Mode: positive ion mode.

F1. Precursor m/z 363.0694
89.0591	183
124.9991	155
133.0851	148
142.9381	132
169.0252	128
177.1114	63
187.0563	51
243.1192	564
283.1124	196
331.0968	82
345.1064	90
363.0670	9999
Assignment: Losses from the precursor: SO3 to 283.1124. By mass alone: 89.0591 C4H9O2+. No formula scored well. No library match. Retention time: 0.7 min.

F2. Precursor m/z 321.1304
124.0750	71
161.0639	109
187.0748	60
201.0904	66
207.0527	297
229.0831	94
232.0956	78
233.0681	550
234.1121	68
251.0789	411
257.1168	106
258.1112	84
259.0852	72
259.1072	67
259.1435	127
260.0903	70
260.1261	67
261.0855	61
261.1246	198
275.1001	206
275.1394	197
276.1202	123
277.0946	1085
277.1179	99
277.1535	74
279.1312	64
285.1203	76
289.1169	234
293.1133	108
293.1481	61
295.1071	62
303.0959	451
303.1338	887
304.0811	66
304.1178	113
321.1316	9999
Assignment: Composition C12H26KO7+; not identified further. Another ion of the same compound would help confirm this. Retention time: 2.6 min.

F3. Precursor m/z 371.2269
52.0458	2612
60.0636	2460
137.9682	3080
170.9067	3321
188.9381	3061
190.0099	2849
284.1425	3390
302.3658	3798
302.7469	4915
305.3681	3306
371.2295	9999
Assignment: Composition C16H35O9+; not identified further. This scan alone may not settle the call. Retention time: 3.1 min.

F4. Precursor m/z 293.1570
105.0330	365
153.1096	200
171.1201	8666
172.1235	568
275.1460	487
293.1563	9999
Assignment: Candidate ion formulas, none certain: C17H25O2S+ 0.88. Under C17H25O2S+: peaks explained: 275.1460 C17H23OS+, 171.1201 C10H19S+, 105.0330 C7H5O+. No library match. Retention time: 3.4 min.

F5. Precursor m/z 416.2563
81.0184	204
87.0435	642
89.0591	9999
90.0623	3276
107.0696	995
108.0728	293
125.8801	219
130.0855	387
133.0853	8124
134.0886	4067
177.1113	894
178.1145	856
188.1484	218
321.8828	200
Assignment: Likely Nonaethylene glycol, OCCOCCOCCOCCOCCOCCOCCOCCOCCO (C18H38O10, [M+H]+). The selected precursor is its M+1 isotope peak. Estimated probability 0.76. Retention time: 3.5 min.

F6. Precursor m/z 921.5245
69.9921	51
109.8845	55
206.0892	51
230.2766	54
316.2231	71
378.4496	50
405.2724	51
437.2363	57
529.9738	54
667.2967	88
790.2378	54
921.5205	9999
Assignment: Ion formula probably C40H82NaO21+. This scan alone may not settle the call. Retention time: 4.9 min.

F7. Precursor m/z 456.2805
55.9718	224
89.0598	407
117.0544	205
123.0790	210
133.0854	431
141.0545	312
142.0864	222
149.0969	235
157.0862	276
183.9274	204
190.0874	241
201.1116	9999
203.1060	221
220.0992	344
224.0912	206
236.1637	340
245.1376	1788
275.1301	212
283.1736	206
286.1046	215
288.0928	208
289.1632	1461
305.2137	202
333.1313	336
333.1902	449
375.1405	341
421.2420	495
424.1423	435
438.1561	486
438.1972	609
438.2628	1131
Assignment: Ion C20H42NO10+, likely [M+NH4]+ of C20H38O10; structure open. This scan alone may not settle the call. Estimated probability 0.92. Retention time: 5.2 min.
Annotated peaks: 421.2420 C20H37O9+ (H2O + NH3 lost) | 245.1376 C12H21O5+ | 201.1116 C10H17O4+ | 133.0854 C6H13O3+ | 89.0598 C4H9O2+
Chance of each structure for C20H38O10 [M+NH4]+: O=C(O)CCCCCCC(=O)OCCOCCOCCOCCOCCOCCO (in silico) (0.16) | none of these (0.84)

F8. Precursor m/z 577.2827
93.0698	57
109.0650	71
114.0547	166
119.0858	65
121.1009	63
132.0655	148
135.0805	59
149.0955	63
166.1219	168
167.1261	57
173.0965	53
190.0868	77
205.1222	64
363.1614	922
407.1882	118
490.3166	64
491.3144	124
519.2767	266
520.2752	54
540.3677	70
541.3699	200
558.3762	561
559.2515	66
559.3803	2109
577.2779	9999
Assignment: By mass alone: 132.0655 C5H10NO3+, 114.0547 C5H8NO2+. No formula scored well. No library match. Retention time: 6.0 min.

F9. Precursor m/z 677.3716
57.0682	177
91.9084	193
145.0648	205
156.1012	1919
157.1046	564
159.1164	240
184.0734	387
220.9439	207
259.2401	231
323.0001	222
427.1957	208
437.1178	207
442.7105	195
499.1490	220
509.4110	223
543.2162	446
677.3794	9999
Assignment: By mass alone: 159.1164 C12H15+, 156.1012 C8H14NO2+. No formula scored well. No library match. Retention time: 6.2 min.

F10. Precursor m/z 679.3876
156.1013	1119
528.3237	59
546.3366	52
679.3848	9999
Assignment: Ion formula probably C31H60NaO14+. Another ion of the same compound would help confirm this. Retention time: 6.7 min.

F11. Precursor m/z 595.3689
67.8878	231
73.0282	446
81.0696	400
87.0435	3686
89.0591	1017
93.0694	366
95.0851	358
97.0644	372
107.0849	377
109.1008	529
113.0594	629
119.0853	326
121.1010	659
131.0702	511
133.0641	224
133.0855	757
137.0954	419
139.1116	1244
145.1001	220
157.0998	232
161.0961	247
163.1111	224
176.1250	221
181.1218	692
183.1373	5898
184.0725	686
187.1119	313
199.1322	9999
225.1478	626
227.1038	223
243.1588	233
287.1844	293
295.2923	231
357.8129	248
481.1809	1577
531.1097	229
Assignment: Candidate ion formulas, none certain: C29H55O12+ 0.52. The first would be C29H54O12 as [M+H]+. Under C29H55O12+: main product ions: 225.1478 C13H21O3+, 199.1322 C11H19O3+, 183.1373 C11H19O2+, 181.1218 C11H17O2+, 139.1116 C9H15O+, 137.0954 C9H13O+, 133.0855 C6H13O3+, 131.0702 C6H11O3+, 121.1010 C9H13+, 113.0594 C6H9O2+, 109.1008 C8H13+, 89.0591 C4H9O2+, 87.0435 C4H7O2+, 81.0696 C6H9+, 73.0282 C3H5O2+. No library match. Retention time: 7.5 min.

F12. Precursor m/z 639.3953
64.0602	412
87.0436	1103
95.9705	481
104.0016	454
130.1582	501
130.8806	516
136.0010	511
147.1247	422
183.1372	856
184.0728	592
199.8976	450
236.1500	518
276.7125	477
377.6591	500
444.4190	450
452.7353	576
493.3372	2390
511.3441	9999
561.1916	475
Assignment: Losses from the precursor: C6H10O4 to 493.3372. By mass alone: 130.1582 C8H20N+, 87.0436 C4H7O2+. No formula scored well. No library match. Retention time: 7.5 min.

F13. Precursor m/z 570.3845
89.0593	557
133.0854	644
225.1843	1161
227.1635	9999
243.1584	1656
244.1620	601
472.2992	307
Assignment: Ion formula probably C27H56NO11+. Another ion of the same compound would help confirm this. Estimated probability 0.80. Retention time: 7.7 min.
Annotated peaks: 243.1584 C13H23O4+ | 227.1635 C13H23O3+ | 225.1843 C14H25O2+ | 133.0854 C6H13O3+ | 89.0593 C4H9O2+

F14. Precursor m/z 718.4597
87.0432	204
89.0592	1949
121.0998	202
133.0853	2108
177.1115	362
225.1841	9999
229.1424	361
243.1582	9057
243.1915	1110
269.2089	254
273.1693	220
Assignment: Ion C33H68NO15+, likely [M+NH4]+ of C33H64O15; structure open. Estimated probability 0.85. Retention time: 7.8 min.
Annotated peaks: 243.1582 C13H23O4+ | 225.1841 C14H25O2+ | 133.0853 C6H13O3+ | 89.0592 C4H9O2+

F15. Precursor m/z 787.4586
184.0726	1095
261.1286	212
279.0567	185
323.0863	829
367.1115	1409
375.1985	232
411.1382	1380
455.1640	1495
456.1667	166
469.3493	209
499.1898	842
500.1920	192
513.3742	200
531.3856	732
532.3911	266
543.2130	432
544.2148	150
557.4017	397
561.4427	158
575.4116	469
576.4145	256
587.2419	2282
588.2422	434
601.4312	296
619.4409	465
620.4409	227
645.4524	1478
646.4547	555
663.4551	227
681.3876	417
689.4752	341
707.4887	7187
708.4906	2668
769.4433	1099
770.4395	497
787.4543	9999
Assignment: Losses from the precursor: H2O to 769.4433, HPO3 to 707.4887. No formula scored well. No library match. Retention time: 10.0 min.

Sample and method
Source given for the study: environmental samples
Mass spectrometer: LTQ Orbitrap Elite
Preparation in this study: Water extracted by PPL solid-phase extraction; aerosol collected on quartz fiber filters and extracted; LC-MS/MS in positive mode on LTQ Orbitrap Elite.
Sample metadata: setting: surf zone; site: Imperial Beach; extract: PPL solid-phase extraction; latitude and longitude as deposited: 32.58 N, 117.13 W; material: seawater or river water; method: LC-MS/MS positive mode, LTQ Orbitrap Elite
Dataset: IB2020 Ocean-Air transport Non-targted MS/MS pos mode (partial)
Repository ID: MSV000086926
